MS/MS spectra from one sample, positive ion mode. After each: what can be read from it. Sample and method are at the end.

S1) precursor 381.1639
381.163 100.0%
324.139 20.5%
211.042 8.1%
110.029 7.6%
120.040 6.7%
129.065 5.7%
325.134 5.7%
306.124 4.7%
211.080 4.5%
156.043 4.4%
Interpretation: Formula: undetermined. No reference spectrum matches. Elutes at 0.8 min.

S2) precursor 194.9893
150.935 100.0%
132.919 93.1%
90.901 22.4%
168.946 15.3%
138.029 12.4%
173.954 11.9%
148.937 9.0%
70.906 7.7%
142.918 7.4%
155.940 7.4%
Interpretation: Likely inorganic or metal-containing ion. Estimated probability 0.80. Elutes at 1.2 min.

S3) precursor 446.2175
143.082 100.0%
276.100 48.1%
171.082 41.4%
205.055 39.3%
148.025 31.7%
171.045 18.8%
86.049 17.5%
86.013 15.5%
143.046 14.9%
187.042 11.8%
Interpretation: Ranked ion formulas (unconfirmed): C22H33NNaO7+ (88% of fragment height). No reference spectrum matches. Elutes at 0.9 min.

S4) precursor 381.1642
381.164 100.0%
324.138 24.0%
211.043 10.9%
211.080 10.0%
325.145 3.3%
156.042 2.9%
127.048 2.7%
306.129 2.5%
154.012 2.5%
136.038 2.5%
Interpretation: Losses from the precursor: C2H5NO2 to 306.129. Formula: undetermined. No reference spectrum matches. Elutes at 0.7 min.

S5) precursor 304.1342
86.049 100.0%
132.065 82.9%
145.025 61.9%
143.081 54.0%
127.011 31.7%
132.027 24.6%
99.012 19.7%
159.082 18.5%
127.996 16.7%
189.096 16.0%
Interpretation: Small ions: 132.065 C5H10NO3+. Ranked ion formulas (unconfirmed): C12H22N3O4S+ (70% of fragment height). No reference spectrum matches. Elutes at 0.9 min.

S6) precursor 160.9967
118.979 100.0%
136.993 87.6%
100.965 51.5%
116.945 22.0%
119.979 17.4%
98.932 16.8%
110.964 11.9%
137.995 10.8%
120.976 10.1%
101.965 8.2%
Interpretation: Likely inorganic or metal-containing ion. Estimated probability 0.80. Elutes at 0.4 min.

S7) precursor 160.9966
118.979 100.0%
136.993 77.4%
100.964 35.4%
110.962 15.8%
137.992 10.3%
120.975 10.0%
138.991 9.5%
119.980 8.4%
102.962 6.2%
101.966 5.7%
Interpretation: Likely inorganic or metal-containing ion. Estimated probability 0.80. Elutes at 0.3 min.

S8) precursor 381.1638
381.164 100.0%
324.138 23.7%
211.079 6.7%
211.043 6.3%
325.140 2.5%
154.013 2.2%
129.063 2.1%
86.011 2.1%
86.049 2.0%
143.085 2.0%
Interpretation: Ranked ion formulas (unconfirmed): C13H25N4O9+ (82% of fragment height). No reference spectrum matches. Elutes at 0.6 min.

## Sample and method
Organism or sample type: Paenibacillus peoriae
Acquired on: impact HD
Study design: Four DSMZ bacterial strains were cultured in four DSMZ media at two temperatures and extracted with methanol or water by C18 SPE. The exometabolome was profiled by LC-MS/MS to validate the predicted ngercheumicin nonribosomal peptide cluster of Photobacterium galatheae.
This injection: extract: water; setting: growth temperature 30 C; strain: DSM 8320; medium: DSMZ medium 514
Data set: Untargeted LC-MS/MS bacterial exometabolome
